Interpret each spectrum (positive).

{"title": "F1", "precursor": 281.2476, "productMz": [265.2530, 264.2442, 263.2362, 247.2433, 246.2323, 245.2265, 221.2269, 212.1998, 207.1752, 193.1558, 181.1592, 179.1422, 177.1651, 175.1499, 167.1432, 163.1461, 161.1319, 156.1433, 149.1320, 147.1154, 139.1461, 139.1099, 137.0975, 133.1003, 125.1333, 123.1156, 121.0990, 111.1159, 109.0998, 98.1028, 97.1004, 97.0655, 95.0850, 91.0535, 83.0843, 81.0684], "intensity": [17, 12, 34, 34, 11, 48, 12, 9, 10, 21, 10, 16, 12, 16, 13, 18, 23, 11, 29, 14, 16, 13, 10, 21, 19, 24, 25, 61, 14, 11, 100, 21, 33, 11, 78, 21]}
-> Mass differences fit H2O to 263.2362, 2 H2O to 245.2265, C2H4O2 to 221.2269. C18H33O2+; most likely C18H32O2 as [M+H]+. No structure assigned. (p = 0.81). It comes off at 6.5 min.

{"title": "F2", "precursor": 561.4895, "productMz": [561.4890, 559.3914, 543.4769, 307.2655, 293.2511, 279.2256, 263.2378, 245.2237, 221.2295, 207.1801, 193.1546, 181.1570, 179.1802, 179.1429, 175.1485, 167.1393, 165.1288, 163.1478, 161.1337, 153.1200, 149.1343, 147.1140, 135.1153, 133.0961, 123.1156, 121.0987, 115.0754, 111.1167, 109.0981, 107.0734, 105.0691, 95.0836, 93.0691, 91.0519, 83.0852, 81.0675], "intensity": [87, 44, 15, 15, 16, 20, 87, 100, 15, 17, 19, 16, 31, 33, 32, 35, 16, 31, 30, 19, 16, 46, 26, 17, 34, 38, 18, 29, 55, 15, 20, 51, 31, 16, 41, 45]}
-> Mass differences fit H2O to 543.4769. Fragments with one fitting formula: 163.1478 C12H19+, 111.1167 C8H15+, 105.0691 C8H9+, 93.0691 C7H9+, 83.0852 C6H11+. Formula: undetermined. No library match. It comes off at 6.5 min.

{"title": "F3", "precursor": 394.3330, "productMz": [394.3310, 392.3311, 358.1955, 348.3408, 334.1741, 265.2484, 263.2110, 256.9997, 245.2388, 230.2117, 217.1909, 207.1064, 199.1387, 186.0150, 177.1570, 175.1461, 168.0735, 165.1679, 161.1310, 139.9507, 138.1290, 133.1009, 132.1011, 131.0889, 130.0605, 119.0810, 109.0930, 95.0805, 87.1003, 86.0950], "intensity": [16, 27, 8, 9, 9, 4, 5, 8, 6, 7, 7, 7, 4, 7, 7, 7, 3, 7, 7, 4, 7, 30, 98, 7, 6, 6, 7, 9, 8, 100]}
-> Composition C24H44NO3+; not identified further. A better scan would help confirm this. (p = 0.95). It comes off at 6.5 min.

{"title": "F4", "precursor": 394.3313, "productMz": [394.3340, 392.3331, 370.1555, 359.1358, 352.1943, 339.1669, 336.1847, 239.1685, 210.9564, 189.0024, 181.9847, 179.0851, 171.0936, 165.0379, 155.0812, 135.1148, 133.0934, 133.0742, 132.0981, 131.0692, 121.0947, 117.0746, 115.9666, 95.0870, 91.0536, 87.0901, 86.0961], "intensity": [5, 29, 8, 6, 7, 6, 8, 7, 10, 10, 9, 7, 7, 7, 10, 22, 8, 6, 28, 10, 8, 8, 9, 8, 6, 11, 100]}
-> A weak lead: FA 18:2 amide of leucine, C24H43NO3, [M+H]+. Some main peaks are unassigned, so the spectrum may be mixed. It comes off at 6.5 min.

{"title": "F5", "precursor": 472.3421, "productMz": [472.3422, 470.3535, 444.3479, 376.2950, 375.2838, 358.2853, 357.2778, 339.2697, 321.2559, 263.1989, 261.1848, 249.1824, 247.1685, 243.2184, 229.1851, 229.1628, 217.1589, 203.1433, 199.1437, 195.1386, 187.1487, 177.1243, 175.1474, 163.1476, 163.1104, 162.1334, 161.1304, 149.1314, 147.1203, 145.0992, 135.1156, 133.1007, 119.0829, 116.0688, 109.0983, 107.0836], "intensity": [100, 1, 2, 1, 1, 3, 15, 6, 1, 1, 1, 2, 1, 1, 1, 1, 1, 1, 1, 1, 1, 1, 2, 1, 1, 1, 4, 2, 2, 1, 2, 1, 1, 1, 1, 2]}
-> Ion formula probably C29H46NO4+. (p = 0.78). It comes off at 6.6 min.

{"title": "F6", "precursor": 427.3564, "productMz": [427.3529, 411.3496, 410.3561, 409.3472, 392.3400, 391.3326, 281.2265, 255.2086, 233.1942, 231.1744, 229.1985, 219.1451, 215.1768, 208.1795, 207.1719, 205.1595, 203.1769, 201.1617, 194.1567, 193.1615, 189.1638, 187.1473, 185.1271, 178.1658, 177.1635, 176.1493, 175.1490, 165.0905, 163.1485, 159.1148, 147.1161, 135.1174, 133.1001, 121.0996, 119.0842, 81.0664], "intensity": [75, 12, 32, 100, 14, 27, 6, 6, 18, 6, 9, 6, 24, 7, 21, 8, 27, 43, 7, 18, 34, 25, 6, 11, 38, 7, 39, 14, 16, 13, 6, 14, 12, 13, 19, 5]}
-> Composition C29H47O2+; not identified further. It comes off at 6.7 min.

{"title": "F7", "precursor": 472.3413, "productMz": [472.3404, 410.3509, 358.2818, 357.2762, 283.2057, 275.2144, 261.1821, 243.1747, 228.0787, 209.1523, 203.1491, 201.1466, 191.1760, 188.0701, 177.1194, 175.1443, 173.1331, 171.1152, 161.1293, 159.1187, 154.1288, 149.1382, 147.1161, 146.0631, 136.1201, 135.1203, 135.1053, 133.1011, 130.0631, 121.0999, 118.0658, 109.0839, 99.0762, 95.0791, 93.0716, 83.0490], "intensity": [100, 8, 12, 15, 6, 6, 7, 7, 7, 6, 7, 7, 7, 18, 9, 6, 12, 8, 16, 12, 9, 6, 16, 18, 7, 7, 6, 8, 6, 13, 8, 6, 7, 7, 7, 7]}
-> Ion formula probably C29H46NO4+. It comes off at 6.7 min.

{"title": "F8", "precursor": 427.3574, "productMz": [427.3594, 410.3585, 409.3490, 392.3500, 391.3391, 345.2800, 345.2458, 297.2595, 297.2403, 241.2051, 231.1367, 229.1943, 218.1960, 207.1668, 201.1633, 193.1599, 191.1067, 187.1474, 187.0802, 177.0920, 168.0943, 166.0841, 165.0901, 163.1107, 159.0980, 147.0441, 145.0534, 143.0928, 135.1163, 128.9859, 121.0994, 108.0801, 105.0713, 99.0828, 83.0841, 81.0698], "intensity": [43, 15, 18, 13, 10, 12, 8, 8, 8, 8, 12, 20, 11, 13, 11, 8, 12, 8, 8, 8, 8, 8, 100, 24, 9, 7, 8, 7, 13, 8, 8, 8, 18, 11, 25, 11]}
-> Ion formula probably C29H47O2+. (p = 0.80). It comes off at 6.7 min.

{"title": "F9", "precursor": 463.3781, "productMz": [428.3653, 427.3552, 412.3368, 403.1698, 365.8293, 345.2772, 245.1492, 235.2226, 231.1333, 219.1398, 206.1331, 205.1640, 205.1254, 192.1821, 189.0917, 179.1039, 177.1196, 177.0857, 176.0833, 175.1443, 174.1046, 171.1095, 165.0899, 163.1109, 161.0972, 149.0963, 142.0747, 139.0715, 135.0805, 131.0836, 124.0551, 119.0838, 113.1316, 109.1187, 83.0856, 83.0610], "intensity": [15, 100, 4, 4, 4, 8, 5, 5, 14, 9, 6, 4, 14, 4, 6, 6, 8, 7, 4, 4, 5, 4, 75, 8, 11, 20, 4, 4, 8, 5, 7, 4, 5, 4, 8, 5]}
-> Mass differences fit 2 H2O to 427.3552. [M+H]+ of C29H50O4; a weak lead is Cc1c(C)c2c(c(C)c1O)CCC(C)(CCCC(C)CCCC(C)(O)CCCC(C)(C)O)O2 or something close to it. (p = 0.50). It comes off at 6.7 min.
Ranked candidates for C29H50O4 [M+H]+: Cc1c(C)c2c(c(C)c1O)CCC(C)(CCCC(C)CCCC(C)(O)CCCC(C)(C)O)O2: 0.37; CC1=C(C)C(=O)C(CCC(C)(O)CCCC(C)CCCC(C)CCCC(C)(C)O)=C(C)C1=O: 0.10; Cc1c(C)c2c(c(C)c1O)CCC(C)(CCCC(C)CC(O)CC(C)CCCC(C)(C)O)O2: 0.09; Cc1c(C)c2c(c(C)c1O)CC(O)C(C)(CCCC(C)CCCC(C)CCCC(C)CO)O2 (in silico): 0.04; none of these: 0.40

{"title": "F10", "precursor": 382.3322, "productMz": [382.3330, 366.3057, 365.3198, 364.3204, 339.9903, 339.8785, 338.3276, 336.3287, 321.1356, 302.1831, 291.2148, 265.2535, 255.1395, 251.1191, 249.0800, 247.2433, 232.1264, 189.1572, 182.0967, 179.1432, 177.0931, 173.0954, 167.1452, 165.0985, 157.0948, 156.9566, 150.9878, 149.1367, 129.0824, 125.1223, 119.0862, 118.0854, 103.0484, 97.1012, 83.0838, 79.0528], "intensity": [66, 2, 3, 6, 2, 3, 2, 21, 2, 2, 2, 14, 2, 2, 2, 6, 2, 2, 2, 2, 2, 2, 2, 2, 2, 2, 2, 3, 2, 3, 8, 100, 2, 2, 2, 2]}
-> Fragments with one fitting formula: 118.0854 C5H12NO2+. Tentative formulas, best first: C23H44NO3+, score 0.71. If right, neutral C23H43NO3, [M+H]+. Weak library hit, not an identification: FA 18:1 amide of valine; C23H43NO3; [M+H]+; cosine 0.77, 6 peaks. It comes off at 6.7 min.

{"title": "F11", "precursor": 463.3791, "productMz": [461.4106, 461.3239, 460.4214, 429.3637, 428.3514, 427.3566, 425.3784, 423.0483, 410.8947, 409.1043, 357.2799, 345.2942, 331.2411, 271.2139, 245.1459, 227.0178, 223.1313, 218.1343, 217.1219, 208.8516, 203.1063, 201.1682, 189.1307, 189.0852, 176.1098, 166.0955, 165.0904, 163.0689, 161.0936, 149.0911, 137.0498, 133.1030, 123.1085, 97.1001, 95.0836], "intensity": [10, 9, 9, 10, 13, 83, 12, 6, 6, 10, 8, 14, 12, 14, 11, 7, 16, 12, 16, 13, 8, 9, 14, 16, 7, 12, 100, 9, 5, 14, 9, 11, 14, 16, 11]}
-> Mass differences fit 2 H2O to 427.3566. Composition C29H51O4+; not identified further. A better scan would help confirm this. (p = 0.91). It comes off at 6.7 min.
Ranked candidates for C29H50O4 [M+H]+: Alpha-Tocospiro A, CC(=O)C1(O)C(C)=C(C)C(=O)C12CCC(C)(CCCC(C)CCCC(C)CCCC(C)C)O2: 0.12; CC(=O)C12OC(C)(CCCC(C)CCCC(C)CCCC(C)C)CCC1(O)C(=O)C(C)=C2C: 0.06; CC1=C(C)C(=O)C(CCC(C)(O)CCCC(C)CCCC(C)CCCC(C)(C)O)=C(C)C1=O: 0.03; none of these: 0.79

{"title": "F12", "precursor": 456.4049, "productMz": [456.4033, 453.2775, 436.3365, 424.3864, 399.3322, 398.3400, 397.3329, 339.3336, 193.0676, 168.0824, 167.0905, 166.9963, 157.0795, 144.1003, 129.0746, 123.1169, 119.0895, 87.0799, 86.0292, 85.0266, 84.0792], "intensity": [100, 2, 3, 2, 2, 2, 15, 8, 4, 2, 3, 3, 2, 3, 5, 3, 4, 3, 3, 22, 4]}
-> Ion formula probably C27H54NO4+. It comes off at 6.7 min.

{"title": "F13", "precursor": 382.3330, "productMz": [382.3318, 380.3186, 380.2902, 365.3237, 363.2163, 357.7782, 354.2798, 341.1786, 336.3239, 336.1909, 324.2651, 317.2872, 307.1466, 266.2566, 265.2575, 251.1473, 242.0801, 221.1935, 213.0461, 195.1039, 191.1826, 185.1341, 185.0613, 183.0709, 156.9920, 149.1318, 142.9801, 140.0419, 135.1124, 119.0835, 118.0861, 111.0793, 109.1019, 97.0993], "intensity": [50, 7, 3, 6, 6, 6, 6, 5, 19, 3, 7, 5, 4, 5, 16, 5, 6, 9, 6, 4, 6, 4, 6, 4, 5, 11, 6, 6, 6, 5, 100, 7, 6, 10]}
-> A weak lead: FA 18:1 amide of valine, C23H43NO3, [M+H]+. A better scan would help confirm this. (p = 0.56). It comes off at 6.8 min.

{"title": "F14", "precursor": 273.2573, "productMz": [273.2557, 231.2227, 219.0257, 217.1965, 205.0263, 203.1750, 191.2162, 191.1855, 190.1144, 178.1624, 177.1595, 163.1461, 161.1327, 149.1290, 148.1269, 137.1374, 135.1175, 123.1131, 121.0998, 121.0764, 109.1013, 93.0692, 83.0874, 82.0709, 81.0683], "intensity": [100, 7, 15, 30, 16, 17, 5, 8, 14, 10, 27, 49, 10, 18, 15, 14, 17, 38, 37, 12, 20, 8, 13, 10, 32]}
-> Composition C20H33+; not identified further. Some main peaks are unassigned, so the spectrum may be mixed. It comes off at 6.8 min.

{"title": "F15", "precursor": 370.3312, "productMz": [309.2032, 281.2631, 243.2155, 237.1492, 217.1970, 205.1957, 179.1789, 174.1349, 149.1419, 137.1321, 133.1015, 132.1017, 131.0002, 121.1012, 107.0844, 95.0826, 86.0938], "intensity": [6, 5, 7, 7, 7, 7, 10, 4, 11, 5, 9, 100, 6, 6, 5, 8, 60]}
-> Composition C22H44NO3+; not identified further. A better scan would help confirm this. (p = 0.96). It comes off at 6.8 min.

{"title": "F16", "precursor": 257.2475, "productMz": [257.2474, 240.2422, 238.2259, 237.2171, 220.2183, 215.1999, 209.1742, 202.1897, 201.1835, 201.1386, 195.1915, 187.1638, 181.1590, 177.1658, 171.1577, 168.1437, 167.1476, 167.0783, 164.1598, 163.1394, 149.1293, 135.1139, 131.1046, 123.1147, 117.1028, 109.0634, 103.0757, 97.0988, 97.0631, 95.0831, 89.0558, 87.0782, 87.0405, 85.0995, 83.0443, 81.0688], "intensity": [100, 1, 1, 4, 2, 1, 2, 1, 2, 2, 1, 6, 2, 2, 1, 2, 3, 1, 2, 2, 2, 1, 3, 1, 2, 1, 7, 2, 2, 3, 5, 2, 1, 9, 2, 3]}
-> Mass differences fit C3H6 to 215.1999, C4H8 to 201.1835. Composition C16H33O2+; not identified further. It comes off at 6.9 min.

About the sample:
Sample origin: Homo sapiens
Instrument: maXis
Extract: methanol-water (1:1)
Clinical group: healthy
Method: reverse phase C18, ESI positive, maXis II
Material: feces
Dataset: twin study
